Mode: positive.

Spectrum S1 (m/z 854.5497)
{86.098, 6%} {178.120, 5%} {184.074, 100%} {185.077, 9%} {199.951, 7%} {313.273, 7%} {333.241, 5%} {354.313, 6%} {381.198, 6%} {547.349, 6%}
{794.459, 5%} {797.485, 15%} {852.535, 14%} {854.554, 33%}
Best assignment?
Ion formula probably C46H81NO11P+. A better scan would help confirm this. Observed at 487 s.
Annotated peaks: m/z 854.554 precursor | m/z 797.485 C42H72NO11P+• | m/z 333.241 C21H33O3+ | m/z 313.273 C19H37O3+

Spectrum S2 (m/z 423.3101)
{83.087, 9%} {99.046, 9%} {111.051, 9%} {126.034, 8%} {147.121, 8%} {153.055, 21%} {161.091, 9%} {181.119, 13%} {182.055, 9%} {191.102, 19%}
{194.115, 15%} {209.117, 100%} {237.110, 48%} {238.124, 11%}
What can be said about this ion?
Ion formula probably C25H43O5+. Observed at 545 s.
Annotated peaks: m/z 209.117 C12H17O3+ | m/z 153.055 C8H9O3+

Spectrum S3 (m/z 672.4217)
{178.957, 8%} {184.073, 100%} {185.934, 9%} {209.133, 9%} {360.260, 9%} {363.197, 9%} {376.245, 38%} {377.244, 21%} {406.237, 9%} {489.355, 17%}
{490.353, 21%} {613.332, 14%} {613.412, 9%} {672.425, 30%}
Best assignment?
Ion formula probably C33H64NNaO9P+. A better scan would help confirm this. Observed at 477 s.
Annotated peaks: m/z 672.425 precursor | m/z 406.237 C19H37NO6P+ | m/z 376.245 C20H35NNaO4+ | m/z 209.133 C16H17+

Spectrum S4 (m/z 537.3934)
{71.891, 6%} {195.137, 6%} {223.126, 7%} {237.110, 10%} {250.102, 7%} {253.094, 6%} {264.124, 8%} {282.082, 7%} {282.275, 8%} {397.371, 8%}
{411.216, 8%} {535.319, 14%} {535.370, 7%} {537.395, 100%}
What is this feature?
Ion formula probably C35H53O4+. A better scan would help confirm this. Observed at 543 s.

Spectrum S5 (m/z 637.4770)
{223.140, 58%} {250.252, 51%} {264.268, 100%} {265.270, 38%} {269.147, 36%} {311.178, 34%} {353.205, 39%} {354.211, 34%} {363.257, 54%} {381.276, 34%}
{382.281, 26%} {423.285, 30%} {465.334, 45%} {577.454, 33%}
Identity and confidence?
Neutral losses: C2H4O2 to 577.454. Observed at 607 s.

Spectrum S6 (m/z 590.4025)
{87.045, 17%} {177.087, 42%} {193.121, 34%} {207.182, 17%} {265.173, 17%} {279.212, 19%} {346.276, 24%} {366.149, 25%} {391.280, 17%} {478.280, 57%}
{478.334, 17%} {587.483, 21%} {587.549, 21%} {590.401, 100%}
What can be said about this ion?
No annotation. Observed at 583 s.

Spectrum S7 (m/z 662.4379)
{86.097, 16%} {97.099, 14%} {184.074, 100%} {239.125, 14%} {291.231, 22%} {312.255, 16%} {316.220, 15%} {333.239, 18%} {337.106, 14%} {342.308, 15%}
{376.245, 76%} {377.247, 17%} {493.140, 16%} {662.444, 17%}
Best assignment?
A weak lead: PS 28:0, C34H66NO10P, [M+H-H2O]+. Observed at 479 s.
Annotated peaks: m/z 662.444 precursor | m/z 291.231 C19H31O2+ | m/z 86.097 C5H12N+

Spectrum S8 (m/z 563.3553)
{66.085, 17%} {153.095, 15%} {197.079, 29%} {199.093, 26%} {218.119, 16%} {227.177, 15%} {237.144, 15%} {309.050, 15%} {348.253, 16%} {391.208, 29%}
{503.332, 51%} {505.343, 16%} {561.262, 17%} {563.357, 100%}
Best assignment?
Ion formula probably C30H52NaO8+. A better scan would help confirm this. Observed at 579 s.

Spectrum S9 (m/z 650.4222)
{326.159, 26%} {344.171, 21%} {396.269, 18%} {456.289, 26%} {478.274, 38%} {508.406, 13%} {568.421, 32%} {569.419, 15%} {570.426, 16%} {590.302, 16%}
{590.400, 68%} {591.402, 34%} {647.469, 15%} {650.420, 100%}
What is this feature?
Neutral losses: C2H4O2 to 590.400. Observed at 565 s.

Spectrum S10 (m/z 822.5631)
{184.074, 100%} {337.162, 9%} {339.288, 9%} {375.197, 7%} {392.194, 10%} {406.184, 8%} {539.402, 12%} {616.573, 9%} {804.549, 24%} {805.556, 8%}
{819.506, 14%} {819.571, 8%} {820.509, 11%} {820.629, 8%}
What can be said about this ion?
Likely formula C46H80NO9P ([M+H]+, ion C46H81NO9P+). Likely class: Glycerophospholipids. Observed at 584 s.
Annotated peaks: m/z 804.549 C46H79NO8P+ loss of H2O | m/z 375.197 C25H27O3+ | m/z 339.288 C21H39O3+ | m/z 337.162 C18H25O6+

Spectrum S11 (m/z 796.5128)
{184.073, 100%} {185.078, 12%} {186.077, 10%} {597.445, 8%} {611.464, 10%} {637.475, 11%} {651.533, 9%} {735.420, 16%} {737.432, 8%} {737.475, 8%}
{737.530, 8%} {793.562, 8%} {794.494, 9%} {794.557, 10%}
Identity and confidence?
Ion formula probably C43H75NO10P+. Likely class: Glycerophospholipids. Observed at 550 s.
Annotated peaks: m/z 737.475 C41H70O9P+ loss of C2H5NO | m/z 637.475 C41H66O3P+

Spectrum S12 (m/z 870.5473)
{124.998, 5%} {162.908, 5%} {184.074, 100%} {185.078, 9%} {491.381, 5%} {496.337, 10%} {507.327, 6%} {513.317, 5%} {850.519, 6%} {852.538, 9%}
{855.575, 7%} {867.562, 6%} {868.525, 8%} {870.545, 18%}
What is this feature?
Likely formula C46H80NO12P ([M+H]+, ion C46H81NO12P+). Observed at 490 s.
Annotated peaks: m/z 870.545 precursor | m/z 852.538 C46H79NO11P+ loss of H2O | m/z 513.317 C24H50O9P+ | m/z 496.337 C24H51NO7P+

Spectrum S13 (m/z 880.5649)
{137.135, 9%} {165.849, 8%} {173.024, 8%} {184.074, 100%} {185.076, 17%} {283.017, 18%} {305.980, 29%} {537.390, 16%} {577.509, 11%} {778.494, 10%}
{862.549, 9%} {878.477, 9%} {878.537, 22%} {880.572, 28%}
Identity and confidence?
Ion formula probably C46H84NNaO11P+. This ion alone may not settle the call. Observed at 555 s.

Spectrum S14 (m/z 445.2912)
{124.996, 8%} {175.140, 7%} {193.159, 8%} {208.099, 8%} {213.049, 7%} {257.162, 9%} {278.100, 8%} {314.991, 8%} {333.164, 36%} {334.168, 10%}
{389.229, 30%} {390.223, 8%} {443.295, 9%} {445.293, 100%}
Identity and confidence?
Ion formula probably C25H42NaO5+. This ion alone may not settle the call. Observed at 545 s.

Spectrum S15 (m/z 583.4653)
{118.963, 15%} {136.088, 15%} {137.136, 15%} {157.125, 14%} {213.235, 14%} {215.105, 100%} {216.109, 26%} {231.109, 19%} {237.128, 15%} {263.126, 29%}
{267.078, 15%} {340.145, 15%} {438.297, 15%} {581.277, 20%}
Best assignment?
Not annotated. Observed at 586 s.

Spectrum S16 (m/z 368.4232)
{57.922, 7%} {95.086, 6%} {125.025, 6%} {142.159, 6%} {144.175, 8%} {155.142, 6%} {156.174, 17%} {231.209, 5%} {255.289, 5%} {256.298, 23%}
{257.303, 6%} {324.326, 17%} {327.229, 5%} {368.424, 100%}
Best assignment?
Ion formula probably C25H54N+. Observed at 497 s.

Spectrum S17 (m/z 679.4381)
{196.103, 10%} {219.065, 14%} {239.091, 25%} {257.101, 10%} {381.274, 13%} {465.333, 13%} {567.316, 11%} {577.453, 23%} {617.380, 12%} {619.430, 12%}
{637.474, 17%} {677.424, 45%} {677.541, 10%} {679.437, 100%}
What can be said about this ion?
No confident match or formula. Observed at 610 s.

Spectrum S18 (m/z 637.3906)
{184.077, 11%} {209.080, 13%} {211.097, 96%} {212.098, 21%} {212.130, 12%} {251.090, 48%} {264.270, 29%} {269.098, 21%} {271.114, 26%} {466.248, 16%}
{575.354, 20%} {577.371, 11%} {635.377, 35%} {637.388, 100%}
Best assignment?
Neutral losses: C2H4O2 to 577.371. Observed at 568 s.

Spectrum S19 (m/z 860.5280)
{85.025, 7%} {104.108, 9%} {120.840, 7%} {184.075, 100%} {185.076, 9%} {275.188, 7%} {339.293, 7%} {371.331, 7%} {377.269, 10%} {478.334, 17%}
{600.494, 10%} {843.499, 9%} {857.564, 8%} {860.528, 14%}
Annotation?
Tentatively CCCCCCCCCCCCCCCCCC(=O)OCC(COP(=O)(O)OCC(N)C(=O)O)OC(=O)CCCC=CCC1C2CC(OO2)C1C=CC(O)CCCCC or a related isomer (C44H78NO13P, [M+H]+). Observed at 483 s.
Annotated peaks: m/z 860.528 precursor | m/z 843.499 C44H76O13P+ loss of NH3 | m/z 377.269 C23H37O4+ | m/z 371.331 C26H43O+ | m/z 104.108 C5H14NO+

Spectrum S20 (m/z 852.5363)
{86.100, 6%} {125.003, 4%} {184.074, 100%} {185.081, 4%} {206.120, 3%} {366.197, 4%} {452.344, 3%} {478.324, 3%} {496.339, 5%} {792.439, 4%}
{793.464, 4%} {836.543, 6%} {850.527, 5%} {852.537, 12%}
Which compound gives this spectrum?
Likely formula C46H78NO11P ([M+H]+, ion C46H79NO11P+). Likely class: Glycerophospholipids. Observed at 536 s.
Annotated peaks: m/z 852.537 precursor | m/z 793.464 C43H70O11P+ loss of C3H9N

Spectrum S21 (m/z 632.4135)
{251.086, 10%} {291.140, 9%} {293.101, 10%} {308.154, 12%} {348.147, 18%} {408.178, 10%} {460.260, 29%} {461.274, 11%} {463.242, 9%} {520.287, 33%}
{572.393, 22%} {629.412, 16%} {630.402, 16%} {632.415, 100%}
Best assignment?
Neutral losses: C2H4O2 to 572.393. Observed at 544 s.

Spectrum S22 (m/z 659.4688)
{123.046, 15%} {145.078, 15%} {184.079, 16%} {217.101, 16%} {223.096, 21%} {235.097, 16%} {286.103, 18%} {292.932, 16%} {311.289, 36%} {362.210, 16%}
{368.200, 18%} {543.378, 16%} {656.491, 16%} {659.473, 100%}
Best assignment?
Ion formula probably C34H68NaO10+. This ion alone may not settle the call. Observed at 580 s.

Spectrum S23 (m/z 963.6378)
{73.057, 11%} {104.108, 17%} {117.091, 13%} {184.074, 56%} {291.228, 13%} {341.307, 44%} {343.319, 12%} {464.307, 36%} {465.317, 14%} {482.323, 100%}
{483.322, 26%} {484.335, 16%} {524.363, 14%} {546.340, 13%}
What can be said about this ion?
Ion formula probably C46H97N2O14P2+. A better scan would help confirm this. Observed at 447 s.
Annotated peaks: m/z 546.340 C24H53NO10P+ | m/z 482.323 C23H49NO7P+ | m/z 343.319 C21H43O3+ | m/z 291.228 C14H31N2O4+ | m/z 117.091 C6H13O2+

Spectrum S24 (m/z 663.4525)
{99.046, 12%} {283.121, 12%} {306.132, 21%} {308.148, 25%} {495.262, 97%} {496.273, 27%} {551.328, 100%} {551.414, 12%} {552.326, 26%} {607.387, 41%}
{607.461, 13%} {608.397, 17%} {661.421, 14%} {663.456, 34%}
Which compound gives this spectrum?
Tentatively Tris(2,4-di-tert-butylphenyl)phosphate, CC(C)(C)c1ccc(OP(=O)(Oc2ccc(C(C)(C)C)cc2C(C)(C)C)Oc2ccc(C(C)(C)C)cc2C(C)(C)C)c(C(C)(C)C)c1 or a related isomer (C42H63O4P, [M+H]+). Observed at 622 s.

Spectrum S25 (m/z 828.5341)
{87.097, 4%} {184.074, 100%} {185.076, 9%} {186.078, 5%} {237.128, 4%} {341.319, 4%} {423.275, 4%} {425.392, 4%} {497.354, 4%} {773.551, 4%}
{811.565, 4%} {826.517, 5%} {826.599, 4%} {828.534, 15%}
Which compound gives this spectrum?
Ion formula probably C44H79NO11P+. A better scan would help confirm this. Observed at 494 s.
Structure candidates for C44H78NO11P [M+H]+, most likely first: 0.27 CCCCCC=CCC1C(=CC2OC2CCCC(=O)OC(COC(=O)CCCCCCCCCCCCCCC)COP(=O)([O-])OCC[N+](C)(C)C)C(=O)CC1O | 0.73 something else
Annotated peaks: m/z 828.534 precursor | m/z 341.319 C25H41+

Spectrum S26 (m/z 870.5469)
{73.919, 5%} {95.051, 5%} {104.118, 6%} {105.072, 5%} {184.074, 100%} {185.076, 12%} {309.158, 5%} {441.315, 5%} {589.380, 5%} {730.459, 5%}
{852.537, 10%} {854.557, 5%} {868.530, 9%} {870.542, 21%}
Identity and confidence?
Likely formula C46H80NO12P ([M+H]+, ion C46H81NO12P+). Likely class: Glycerophospholipids. Observed at 457 s.
Annotated peaks: m/z 870.542 precursor | m/z 852.537 C46H79NO11P+ loss of H2O

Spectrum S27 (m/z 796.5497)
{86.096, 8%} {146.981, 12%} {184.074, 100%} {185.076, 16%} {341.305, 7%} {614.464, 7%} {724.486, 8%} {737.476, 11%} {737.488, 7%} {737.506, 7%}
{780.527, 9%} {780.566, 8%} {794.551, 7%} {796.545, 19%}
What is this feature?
Likely formula C44H78NO9P ([M+H]+, ion C44H79NO9P+). Likely class: Glycerophospholipids. Observed at 601 s.
Annotated peaks: m/z 796.545 precursor | m/z 737.476 C41H70O9P+ loss of C3H9N | m/z 341.305 C21H41O3+ | m/z 86.096 C5H12N+

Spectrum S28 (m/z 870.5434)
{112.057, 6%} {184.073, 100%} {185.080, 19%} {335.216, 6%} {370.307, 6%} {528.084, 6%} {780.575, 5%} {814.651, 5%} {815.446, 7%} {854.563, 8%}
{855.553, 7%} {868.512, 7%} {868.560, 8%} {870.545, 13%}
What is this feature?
Likely formula C46H80NO12P ([M+H]+, ion C46H81NO12P+). A better scan would help confirm this. Observed at 524 s.

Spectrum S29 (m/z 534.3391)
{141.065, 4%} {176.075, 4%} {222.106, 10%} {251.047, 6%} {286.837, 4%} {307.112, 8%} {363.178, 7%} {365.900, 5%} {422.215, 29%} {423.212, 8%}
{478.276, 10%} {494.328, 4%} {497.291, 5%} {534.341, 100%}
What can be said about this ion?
Neutral losses: C4H8 to 478.276. Low-mass fragments fit 141.065 C6H9N2O2+. Observed at 519 s.

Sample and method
Species: Mus musculus
Acquired on: maXis
Study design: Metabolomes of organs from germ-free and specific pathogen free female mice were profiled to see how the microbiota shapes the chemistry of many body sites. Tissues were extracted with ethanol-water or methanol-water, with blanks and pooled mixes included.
Sex: female
Extract: ethanol-water (9:1)
Genotype: specific pathogen free
Health: healthy
Method: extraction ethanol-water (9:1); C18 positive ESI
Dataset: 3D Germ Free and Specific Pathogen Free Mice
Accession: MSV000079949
